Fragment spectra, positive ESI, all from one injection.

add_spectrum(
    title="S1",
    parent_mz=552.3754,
    peaks={136.074: 2, 183.147: 19, 184.152: 4, 211.143: (30, "C11H19N2O2+"), 212.142: (4, "C15H18N+"), 215.135: 3, 217.143: 2, 222.090: 3, 223.100: 3, 229.154: (70, "C11H21N2O3+"), 230.110: 17, 230.156: 12, 231.120: 2, 244.128: (9, "C10H18N3O4+"), 245.124: (5, "C9H17N4O4+"), 287.182: 2, 306.214: 4, 324.232: 4, 326.208: (7, "C16H28N3O4+"), 329.168: 2, 342.239: 6, 343.240: 2, 365.215: (3, "C18H29N4O4+"), 439.292: 3, 507.246: 4, 531.290: 2, 541.258: 2, 552.375: (100, "precursor")}
)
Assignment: Ion C28H50N5O6+, likely [M+H]+ of C28H49N5O6; structure open. Confidence 0.85. It comes off at 3.5 min.
Chance of each structure for C28H49N5O6 [M+H]+: CC(C)CC(N)C(=O)N1CCCC1C(=O)NC(CC(C)C)C(=O)N1CCCC1C(=O)NC(CC(C)C)C(=O)O (11%); CCC(C)C(N)C(=O)N1CCCC1C(=O)NC(C(=O)N1CCCC1C(=O)NC(C(=O)O)C(C)CC)C(C)CC (in silico) (4%); other (85%)

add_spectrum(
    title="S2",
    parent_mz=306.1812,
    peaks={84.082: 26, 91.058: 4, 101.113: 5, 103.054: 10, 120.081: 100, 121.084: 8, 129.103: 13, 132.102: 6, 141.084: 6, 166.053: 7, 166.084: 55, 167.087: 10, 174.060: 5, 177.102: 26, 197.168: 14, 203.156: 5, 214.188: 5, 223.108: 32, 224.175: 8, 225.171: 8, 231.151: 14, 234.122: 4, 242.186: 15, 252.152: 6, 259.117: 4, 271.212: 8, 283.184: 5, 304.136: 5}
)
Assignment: Mass differences fit C2H5NO2 to 231.151. Low-mass fragments fit 84.082 C5H10N+. Possible markers: 84.082 (lysine or pipecolate immonium). Ranked ion formulas (unconfirmed): C16H24N3O3+, score 0.39. It comes off at 3.0 min.

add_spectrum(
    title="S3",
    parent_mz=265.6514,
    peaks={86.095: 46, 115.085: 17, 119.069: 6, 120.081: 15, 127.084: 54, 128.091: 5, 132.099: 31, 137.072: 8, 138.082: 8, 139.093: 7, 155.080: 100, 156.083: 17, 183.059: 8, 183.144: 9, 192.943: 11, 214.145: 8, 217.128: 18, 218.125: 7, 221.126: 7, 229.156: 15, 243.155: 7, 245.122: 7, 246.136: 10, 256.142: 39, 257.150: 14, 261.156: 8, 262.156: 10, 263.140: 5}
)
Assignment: No annotation. It comes off at 3.1 min.

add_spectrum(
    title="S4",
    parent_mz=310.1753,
    peaks={86.096: (3, "C5H12N+"), 103.056: (2, "C8H7+"), 104.056: 2, 120.083: 9, 123.050: 2, 137.116: 2, 164.052: 5, 165.057: 2, 165.101: (40, "C9H13N2O+"), 166.038: 2, 166.104: 5, 167.079: 3, 178.045: 4, 193.062: 1, 193.097: (16, "C10H13N2O2+"), 195.029: 2, 200.133: 2, 201.097: 3, 201.124: (5, "C9H17N2O3+"), 202.134: (2, "C12H16N3+"), 221.158: 1, 223.143: 2, 229.113: 1, 251.166: 1, 263.150: 1, 281.138: 2, 289.168: 2, 310.178: (100, "precursor")}
)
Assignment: Ion C15H24N3O4+, likely [M+H]+ of C15H23N3O4; structure open. Class: Carboxylic acids and derivatives. A better scan would help confirm this. Confidence 0.80. It comes off at 3.4 min.

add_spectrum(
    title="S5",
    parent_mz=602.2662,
    peaks={116.071: (76, "C5H10NO2+"), 120.061: 15, 120.081: (12, "C8H10N+"), 167.077: 27, 183.153: 14, 217.085: (13, "C13H13O3+"), 217.134: (100, "C13H17N2O+"), 218.139: 12, 227.102: (13, "C10H15N2O4+"), 229.154: (58, "C11H21N2O3+"), 230.115: 25, 230.151: 11, 231.103: 12, 234.128: 13, 244.129: (17, "C10H18N3O4+"), 245.129: 50, 246.127: 13, 263.136: 28, 265.158: 15, 326.192: 12, 332.149: 14, 340.137: 24, 360.195: 71, 361.199: 16, 459.212: 25, 460.195: 11, 487.204: (60, "C24H31N4O5S+"), 602.260: (66, "precursor")}
)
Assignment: Ion C29H40N5O7S+, likely [M+H]+ of C29H39N5O7S; structure open. Class: Polypeptides. Confidence 0.90. It comes off at 3.5 min.
Chance of each structure for C29H39N5O7S [M+H]+: CSCCC(NC(=O)C1CCC(=O)N1)C(=O)N1CCCC1C(=O)NC(Cc1ccccc1)C(=O)N1CCCC1C(=O)O (in silico) (15%); other (85%)

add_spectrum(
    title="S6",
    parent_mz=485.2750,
    peaks={101.073: 4, 116.070: (11, "C5H10NO2+"), 120.069: 4, 132.079: (19, "C9H10N+"), 171.148: (11, "C9H19N2O+"), 183.151: (6, "C10H19N2O+"), 187.059: 5, 187.106: (55, "C8H15N2O3+"), 199.146: 20, 201.138: (67, "C13H17N2+"), 202.142: 9, 215.134: 6, 217.128: (5, "C8H17N4O3+"), 229.133: (37, "C14H17N2O+"), 229.155: (15, "C11H21N2O3+"), 230.132: 6, 241.153: (48, "C12H21N2O3+"), 242.154: 5, 244.123: 5, 245.128: (16, "C14H17N2O2+"), 257.127: 91, 258.128: 20, 279.142: (6, "C13H19N4O3+"), 315.165: (4, "C13H23N4O5+"), 354.175: 9, 388.220: (5, "C21H30N3O4+"), 455.257: 5, 485.272: (100, "precursor")}
)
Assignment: Ion C26H37N4O5+, likely [M+H]+ of C26H36N4O5; structure open. Class: Carboxylic acids and derivatives. A better scan would help confirm this. Confidence 0.85. It comes off at 3.3 min.

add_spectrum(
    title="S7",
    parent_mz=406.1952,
    peaks={98.053: 16, 101.072: (19, "C4H9N2O+"), 116.058: 39, 125.096: (20, "C8H13O+"), 152.067: 20, 166.086: (20, "C9H12NO2+"), 179.102: 21, 200.127: 17, 201.041: 19, 207.112: 20, 229.128: 14, 229.159: (15, "C16H21O+"), 234.131: (21, "C10H20NO5+"), 250.131: 14, 254.152: 18, 260.142: 17, 272.166: (18, "C17H22NO2+"), 276.068: 23, 283.176: (17, "C16H24N2NaO+"), 307.090: (20, "C12H16N2NaO6+"), 307.124: (46, "C13H20N2NaO5+"), 310.139: 20, 317.144: (22, "C15H22N2NaO4+"), 326.174: 18, 353.012: 21, 361.180: 16, 361.228: 19, 406.191: (100, "precursor")}
)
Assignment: Ion C18H29N3NaO6+, likely [M+Na]+ of C18H29N3O6; structure open. Another ion of the same compound would help confirm this. Confidence 0.89. It comes off at 3.7 min.

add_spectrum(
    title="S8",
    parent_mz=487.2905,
    peaks={116.072: (3, "C5H10NO2+"), 159.112: (2, "C7H15N2O2+"), 187.107: (3, "C8H15N2O3+"), 188.143: (10, "C13H18N+"), 189.146: 1, 213.159: (2, "C11H21N2O2+"), 215.138: (40, "C10H19N2O3+"), 216.140: 4, 229.102: 1, 229.154: (12, "C11H21N2O3+"), 230.134: 1, 230.161: 1, 244.128: (2, "C10H18N3O4+"), 245.162: 10, 246.159: (2, "C14H20N3O+"), 257.130: 1, 272.157: 2, 273.159: (15, "C16H21N2O2+"), 274.158: 2, 326.208: 2, 339.206: 1, 370.217: 1, 374.147: 1, 374.207: 12, 375.209: 2, 469.281: (2, "C26H37N4O4+"), 470.282: 1, 487.291: (100, "precursor")}
)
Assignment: Ion formula probably C26H39N4O5+. Confidence 0.75. It comes off at 3.7 min.

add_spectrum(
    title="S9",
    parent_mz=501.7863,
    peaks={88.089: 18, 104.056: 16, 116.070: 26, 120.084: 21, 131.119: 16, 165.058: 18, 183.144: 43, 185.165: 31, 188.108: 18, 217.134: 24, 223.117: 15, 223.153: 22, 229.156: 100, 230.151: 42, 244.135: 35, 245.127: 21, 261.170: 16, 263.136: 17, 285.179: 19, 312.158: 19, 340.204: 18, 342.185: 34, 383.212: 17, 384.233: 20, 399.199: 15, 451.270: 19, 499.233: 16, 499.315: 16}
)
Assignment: Low-mass fragments fit 116.070 C5H10NO2+. It comes off at 3.8 min.

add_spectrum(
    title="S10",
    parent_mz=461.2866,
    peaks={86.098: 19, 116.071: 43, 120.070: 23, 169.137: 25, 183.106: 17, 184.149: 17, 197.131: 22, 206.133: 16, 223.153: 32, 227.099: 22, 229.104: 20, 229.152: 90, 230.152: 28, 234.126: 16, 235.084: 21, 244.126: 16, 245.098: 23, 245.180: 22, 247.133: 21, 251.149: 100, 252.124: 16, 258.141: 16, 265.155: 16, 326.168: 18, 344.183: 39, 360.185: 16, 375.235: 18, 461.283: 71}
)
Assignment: Low-mass fragments fit 116.071 C5H10NO2+, 86.098 C5H12N+. Possible markers: 86.098 (leucine or isoleucine immonium). It comes off at 3.2 min.

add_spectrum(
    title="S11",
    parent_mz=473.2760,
    peaks={91.055: (3, "C7H7+"), 116.073: 7, 130.052: 3, 167.065: (3, "C4H11N2O5+"), 169.134: (3, "C9H17N2O+"), 174.128: (23, "C12H16N+"), 215.114: (15, "C8H15N4O3+"), 215.136: (22, "C10H19N2O3+"), 216.139: 5, 229.151: 9, 231.148: (32, "C14H19N2O+"), 232.148: 7, 243.119: (5, "C19H15+"), 244.125: 3, 250.039: 5, 259.111: (3, "C19H15O+"), 259.148: (26, "C20H19+"), 296.094: 5, 324.038: 4, 325.098: 5, 340.174: 3, 344.092: 4, 356.205: 3, 360.191: 19, 361.203: 7, 471.108: 3, 471.157: 3, 473.276: (100, "precursor")}
)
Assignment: Ion formula probably C25H37N4O5+. A better scan would help confirm this. Confidence 0.76. It comes off at 3.7 min.

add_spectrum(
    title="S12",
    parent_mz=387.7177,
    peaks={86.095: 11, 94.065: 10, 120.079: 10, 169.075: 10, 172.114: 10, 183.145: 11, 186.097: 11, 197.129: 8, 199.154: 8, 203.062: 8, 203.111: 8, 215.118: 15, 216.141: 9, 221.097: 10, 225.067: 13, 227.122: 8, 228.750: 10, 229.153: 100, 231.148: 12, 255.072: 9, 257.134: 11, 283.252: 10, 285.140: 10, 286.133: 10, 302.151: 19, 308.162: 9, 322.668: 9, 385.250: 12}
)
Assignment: Low-mass fragments fit 86.095 C5H12N+. It comes off at 3.7 min.

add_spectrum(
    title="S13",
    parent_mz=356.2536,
    peaks={86.099: 3, 98.098: (6, "C6H12N+"), 141.128: (2, "C9H17O+"), 154.160: (11, "C10H20N+"), 166.083: 2, 171.153: 4, 177.064: (3, "C9H9N2O2+"), 180.115: 2, 181.024: 2, 191.086: (3, "C15H11+"), 192.107: 3, 197.095: 2, 197.163: (13, "C11H21N2O+"), 198.169: 3, 211.178: (14, "C12H23N2O+"), 219.108: 4, 223.150: 2, 230.162: 2, 237.111: 2, 239.176: (21, "C13H23N2O2+"), 240.162: 2, 243.168: (58, "C12H23N2O3+"), 244.177: 8, 275.098: 3, 317.179: 2, 338.246: (3, "C18H32N3O3+"), 339.104: 3, 356.256: (100, "precursor")}
)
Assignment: Ion C18H34N3O4+, likely [M+H]+ of C18H33N3O4; structure open. Class: Carboxylic acids and derivatives. A better scan would help confirm this. Confidence 0.70. It comes off at 3.3 min.

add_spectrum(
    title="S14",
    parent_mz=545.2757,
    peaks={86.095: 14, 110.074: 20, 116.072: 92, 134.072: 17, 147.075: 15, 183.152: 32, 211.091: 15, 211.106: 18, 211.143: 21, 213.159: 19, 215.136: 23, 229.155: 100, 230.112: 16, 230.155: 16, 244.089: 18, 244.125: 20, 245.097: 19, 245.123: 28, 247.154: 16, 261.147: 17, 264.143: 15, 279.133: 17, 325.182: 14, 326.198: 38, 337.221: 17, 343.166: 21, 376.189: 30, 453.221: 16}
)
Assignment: Low-mass fragments fit 116.072 C5H10NO2+, 86.095 C5H12N+. It comes off at 3.7 min.

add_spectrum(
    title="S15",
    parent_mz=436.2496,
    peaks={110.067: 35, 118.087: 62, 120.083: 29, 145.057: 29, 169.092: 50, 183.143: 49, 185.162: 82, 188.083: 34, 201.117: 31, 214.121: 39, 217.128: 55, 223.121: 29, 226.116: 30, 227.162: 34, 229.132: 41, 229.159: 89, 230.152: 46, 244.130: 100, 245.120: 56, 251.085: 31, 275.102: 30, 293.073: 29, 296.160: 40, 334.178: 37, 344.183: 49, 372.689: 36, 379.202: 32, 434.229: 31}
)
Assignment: Low-mass fragments fit 118.087 C5H12NO2+. It comes off at 3.5 min.

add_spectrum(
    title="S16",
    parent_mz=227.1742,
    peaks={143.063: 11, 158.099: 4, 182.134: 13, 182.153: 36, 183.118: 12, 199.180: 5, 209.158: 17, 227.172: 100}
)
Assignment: Mass differences fit CO to 199.180, CH3NO to 182.153. It comes off at 3.4 min.

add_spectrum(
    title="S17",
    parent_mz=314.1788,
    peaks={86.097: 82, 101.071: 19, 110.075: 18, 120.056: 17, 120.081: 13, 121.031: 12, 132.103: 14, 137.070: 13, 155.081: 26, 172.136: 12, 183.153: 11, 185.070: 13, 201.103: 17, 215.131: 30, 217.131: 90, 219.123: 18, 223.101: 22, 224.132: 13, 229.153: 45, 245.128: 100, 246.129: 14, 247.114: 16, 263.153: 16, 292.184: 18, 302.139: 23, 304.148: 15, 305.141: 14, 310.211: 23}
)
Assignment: Low-mass fragments fit 101.071 C4H9N2O+, 86.097 C5H12N+. Possible markers: 86.097 (leucine or isoleucine immonium). It comes off at 3.1 min.

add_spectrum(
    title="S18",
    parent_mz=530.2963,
    peaks={86.097: (6, "C5H12N+"), 116.071: (7, "C5H10NO2+"), 127.082: 5, 155.080: (16, "C7H11N2O2+"), 183.152: 6, 185.127: (15, "C9H17N2O2+"), 185.164: (5, "C10H21N2O+"), 186.129: 4, 187.103: 4, 201.121: 12, 204.099: (7, "C7H14N3O4+"), 216.135: (10, "C9H18N3O3+"), 227.109: 4, 229.153: (100, "C11H21N2O3+"), 230.156: 16, 245.188: 6, 282.184: 4, 284.197: 14, 300.195: 4, 302.153: (12, "C16H20N3O3+"), 369.290: 4, 376.220: 8, 397.279: 12, 398.280: 6, 399.204: 5, 419.178: 4, 528.374: 10, 530.295: (94, "precursor")}
)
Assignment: Ion C27H40N5O6+, likely [M+H]+ of C27H39N5O6; structure open. Class: Polypeptides. A better scan would help confirm this. Confidence 0.92. It comes off at 3.4 min.
Chance of each structure for C27H39N5O6 [M+H]+: CCC(C)C(NC(=O)C1CCCN1C(=O)C(Cc1ccccc1)NC(=O)C1CCCN1C(=O)CN)C(=O)O (40%); CC(C)CC(NC(=O)C1CCCN1C(=O)C(Cc1ccccc1)NC(=O)C1CCCN1C(=O)CN)C(=O)O (13%); other (47%)

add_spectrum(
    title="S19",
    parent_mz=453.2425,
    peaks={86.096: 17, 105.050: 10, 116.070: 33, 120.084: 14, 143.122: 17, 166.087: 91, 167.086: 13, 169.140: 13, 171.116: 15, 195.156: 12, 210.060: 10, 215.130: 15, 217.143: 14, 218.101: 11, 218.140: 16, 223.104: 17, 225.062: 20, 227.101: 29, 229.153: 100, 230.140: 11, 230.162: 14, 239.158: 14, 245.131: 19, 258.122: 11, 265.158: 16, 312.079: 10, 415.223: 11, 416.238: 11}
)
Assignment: Low-mass fragments fit 116.070 C5H10NO2+, 86.096 C5H12N+. Possible markers: 86.096 (leucine or isoleucine immonium). It comes off at 3.6 min.

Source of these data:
Species: Staphylococcus epidermidis
Mass spectrometer: maXis
Preparation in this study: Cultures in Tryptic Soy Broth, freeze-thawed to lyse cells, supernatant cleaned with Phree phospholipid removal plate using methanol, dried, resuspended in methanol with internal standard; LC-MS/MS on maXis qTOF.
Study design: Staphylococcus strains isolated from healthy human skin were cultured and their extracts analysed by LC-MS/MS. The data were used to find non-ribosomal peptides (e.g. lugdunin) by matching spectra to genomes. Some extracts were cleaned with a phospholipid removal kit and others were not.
Sample: setting: healthy human skin isolate; medium: Tryptic Soy Broth; material: bacterial culture supernatant extract; extract: methanol
Title: Staphylococcus healthy skin isolates
